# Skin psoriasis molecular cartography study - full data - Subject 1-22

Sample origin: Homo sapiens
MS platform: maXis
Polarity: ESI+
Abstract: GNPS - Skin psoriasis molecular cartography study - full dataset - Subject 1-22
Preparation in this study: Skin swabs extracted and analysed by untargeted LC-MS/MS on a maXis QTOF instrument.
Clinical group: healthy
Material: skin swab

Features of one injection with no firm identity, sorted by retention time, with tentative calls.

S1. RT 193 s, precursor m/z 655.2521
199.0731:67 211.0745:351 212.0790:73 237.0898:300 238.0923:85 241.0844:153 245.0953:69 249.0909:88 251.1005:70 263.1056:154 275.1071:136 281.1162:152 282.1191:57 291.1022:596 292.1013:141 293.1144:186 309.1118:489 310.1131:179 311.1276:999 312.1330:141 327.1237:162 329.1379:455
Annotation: Tentative composition C38H39O10+. (p = 0.59).
Peak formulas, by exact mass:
- 211.0745 C14H11O2+
- 237.0898 C16H13O2+
- 241.0844 C15H13O3+
- 245.0953 C18H13O+
- 249.0909 C17H13O2+
- 263.1056 C18H15O2+
- 275.1071 C19H15O2+
- 281.1162 C18H17O3+
- 291.1022 C19H15O3+
- 293.1144 C19H17O3+
- 309.1118 C19H17O4+
- 311.1276 C19H19O4+
- 327.1237 C19H19O5+
- 329.1379 C19H21O5+

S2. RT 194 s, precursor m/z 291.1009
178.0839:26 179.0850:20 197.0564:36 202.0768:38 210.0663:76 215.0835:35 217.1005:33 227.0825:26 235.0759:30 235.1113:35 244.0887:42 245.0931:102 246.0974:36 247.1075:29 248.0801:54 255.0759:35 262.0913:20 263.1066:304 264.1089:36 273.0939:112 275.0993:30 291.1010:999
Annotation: Neutral losses: CO to 263.1066, C2H2O3 to 217.1005. No confident formula. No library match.

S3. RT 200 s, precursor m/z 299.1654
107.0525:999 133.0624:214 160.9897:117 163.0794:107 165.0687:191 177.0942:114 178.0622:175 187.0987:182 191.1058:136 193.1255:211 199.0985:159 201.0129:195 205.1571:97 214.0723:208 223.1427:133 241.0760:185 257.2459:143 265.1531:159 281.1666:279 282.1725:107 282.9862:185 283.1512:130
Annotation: Tentative composition C19H23O3+. This scan alone may not settle the call. Some main peaks are unassigned, so the spectrum may be mixed.

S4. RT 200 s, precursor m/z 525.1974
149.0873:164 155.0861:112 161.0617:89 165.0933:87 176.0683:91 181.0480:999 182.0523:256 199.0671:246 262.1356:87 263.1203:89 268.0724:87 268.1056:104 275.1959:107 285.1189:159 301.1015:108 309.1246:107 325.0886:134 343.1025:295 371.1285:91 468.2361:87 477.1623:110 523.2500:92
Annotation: Tentative composition C25H33O12+. This scan alone may not settle the call. (p = 0.80).
Peak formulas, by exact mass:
- 155.0861 C12H11+
- 181.0480 C9H9O4+
- 285.1189 C10H21O9+
- 325.0886 C15H17O8+
- 343.1025 C15H19O9+

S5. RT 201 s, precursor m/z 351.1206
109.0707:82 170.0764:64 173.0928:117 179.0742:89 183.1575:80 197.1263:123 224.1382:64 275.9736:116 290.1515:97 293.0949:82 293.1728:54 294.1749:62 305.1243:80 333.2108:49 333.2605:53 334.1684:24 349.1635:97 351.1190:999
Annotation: Tentative composition C19H20NaO5+. Another ion of the same compound would help confirm this.

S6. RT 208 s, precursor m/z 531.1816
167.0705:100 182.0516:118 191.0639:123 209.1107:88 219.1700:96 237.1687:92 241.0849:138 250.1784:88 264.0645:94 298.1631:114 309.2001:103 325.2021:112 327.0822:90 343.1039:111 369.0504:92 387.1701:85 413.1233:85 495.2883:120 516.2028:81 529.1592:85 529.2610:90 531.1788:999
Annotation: Tentative composition C25H32NaO11+. Another ion of the same compound would help confirm this.

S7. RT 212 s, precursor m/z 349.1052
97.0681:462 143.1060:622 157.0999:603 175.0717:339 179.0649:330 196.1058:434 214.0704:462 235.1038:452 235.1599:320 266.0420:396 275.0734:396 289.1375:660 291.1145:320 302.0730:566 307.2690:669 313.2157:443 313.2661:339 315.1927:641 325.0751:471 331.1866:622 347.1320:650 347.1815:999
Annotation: Composition C19H18NaO5+; not identified further. Another ion of the same compound would help confirm this. Some main peaks are unassigned, so the spectrum may be mixed.

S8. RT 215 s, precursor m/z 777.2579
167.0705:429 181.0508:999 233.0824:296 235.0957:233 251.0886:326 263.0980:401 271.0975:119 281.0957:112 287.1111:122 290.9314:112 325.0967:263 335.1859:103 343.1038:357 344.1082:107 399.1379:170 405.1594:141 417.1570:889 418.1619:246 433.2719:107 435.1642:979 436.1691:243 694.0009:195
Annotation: Tentative composition C37H45O18+. (p = 0.63).
Peak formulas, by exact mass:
- 167.0705 C9H11O3+
- 235.0957 C13H15O4+
- 271.0975 C16H15O4+
- 281.0957 C21H13O+
- 287.1111 C13H19O7+
- 335.1859 C19H27O5+
- 343.1038 C15H19O9+
- 399.1379 C29H19O2+
- 405.1594 C14H29O13+
- 417.1570 C15H29O13+
- 433.2719 C29H37O3+
- 435.1642 C22H27O9+

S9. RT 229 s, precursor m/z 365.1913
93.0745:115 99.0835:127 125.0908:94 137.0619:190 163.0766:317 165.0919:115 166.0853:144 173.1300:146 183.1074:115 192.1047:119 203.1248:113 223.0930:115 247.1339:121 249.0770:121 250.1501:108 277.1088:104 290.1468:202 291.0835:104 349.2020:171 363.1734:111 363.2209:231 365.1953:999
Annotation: Tentative composition C18H30NaO6+. Another ion of the same compound would help confirm this.

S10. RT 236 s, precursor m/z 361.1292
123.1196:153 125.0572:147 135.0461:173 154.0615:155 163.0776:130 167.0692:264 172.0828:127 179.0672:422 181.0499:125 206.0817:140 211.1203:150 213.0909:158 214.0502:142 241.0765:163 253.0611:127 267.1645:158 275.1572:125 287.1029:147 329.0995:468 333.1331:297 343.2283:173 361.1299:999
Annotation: Neutral losses: CO to 333.1331. No confident formula. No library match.

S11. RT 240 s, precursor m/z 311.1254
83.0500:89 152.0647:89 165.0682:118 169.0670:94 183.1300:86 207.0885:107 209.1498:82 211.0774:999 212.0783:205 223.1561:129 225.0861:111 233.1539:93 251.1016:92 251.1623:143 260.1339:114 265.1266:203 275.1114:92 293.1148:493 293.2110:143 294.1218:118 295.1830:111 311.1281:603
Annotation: Neutral losses: H2O to 293.1148, C6H10O4 to 165.0682. By mass alone: 83.0500 C5H7O+. No confident formula. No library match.

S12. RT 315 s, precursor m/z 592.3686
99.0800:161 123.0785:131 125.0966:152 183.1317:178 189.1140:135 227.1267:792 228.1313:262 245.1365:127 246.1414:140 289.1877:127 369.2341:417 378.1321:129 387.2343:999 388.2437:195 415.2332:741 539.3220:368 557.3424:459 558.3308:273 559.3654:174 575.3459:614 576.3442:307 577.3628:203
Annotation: Composition C29H54NO11+; not identified further. This scan alone may not settle the call. (p = 0.94).
Peak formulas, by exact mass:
- 99.0800 C6H11O+
- 125.0966 C8H13O+
- 189.1140 C12H15NO+•
- 227.1267 C12H19O4+
- 245.1365 C12H21O5+
- 246.1414 C19H18+•
- 387.2343 C20H35O7+
- 415.2332 C21H35O8+
- 539.3220 C29H47O9+ (loss of 2 H2O + NH3)

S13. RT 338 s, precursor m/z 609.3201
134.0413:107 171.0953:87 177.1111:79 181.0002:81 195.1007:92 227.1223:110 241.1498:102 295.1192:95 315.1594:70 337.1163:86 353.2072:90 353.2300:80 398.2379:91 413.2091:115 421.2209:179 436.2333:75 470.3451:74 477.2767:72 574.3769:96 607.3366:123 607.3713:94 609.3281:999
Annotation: Tentative composition C30H50NaO11+. Another ion of the same compound would help confirm this.

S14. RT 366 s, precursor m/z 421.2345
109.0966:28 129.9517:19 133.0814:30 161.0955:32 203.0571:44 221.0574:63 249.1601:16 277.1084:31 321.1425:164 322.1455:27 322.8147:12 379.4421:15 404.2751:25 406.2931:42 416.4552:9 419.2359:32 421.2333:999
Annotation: Likely Tri(butoxyethyl)phosphate, CCCCOCCOP(=O)(OCCOCCCC)OCCOCCCC (C18H39O7P, [M+Na]+).

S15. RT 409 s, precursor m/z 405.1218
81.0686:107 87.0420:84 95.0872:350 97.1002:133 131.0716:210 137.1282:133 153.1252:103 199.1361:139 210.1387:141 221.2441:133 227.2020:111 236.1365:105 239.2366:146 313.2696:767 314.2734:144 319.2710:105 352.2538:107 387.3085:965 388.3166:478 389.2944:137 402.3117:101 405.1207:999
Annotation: Tentative composition C22H23NaO4P+. Another ion of the same compound would help confirm this. Some main peaks are unassigned, so the spectrum may be mixed.

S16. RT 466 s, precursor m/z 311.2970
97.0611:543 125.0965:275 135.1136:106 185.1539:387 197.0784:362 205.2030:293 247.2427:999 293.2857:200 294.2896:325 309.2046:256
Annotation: Neutral losses: H2O to 293.2857. By mass alone: 125.0965 C8H13O+. No confident formula. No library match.

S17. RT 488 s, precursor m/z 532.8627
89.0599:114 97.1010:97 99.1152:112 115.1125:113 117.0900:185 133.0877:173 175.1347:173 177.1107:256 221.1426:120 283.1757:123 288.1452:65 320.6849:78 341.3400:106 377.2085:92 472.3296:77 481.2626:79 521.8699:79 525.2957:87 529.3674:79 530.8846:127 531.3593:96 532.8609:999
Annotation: By mass alone: 115.1125 C7H15O+, 97.1010 C7H13+, 89.0599 C4H9O2+. Commonly read as 89.0599 (polyethylene glycol unit), though other structures fit. No confident formula. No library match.

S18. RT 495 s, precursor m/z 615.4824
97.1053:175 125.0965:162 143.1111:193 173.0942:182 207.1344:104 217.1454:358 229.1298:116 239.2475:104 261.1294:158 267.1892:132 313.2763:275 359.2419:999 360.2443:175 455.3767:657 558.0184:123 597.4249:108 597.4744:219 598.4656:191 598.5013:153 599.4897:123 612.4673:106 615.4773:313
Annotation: Neutral losses: H2O to 597.4744. By mass alone: 125.0965 C8H13O+. No confident formula. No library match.

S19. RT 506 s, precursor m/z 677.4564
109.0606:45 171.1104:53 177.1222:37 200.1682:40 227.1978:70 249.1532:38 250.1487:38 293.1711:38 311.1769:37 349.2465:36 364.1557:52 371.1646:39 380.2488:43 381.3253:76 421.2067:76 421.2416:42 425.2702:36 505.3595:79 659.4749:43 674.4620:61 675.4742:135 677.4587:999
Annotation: Tentative composition C37H66NaO9+. Another ion of the same compound would help confirm this.

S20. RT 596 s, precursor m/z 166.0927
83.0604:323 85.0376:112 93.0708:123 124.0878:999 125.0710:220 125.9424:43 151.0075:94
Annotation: No confident formula. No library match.
